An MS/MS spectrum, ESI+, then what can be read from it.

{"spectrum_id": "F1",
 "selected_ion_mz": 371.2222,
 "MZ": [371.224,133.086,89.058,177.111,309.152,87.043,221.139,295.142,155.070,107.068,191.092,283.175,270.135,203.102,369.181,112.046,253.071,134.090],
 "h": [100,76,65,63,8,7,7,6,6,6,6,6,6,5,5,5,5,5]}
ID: Fragments with one fitting formula: 155.070 C8H11O3+, 133.086 C6H13O3+, 87.043 C4H7O2+. RT = 2.3 min
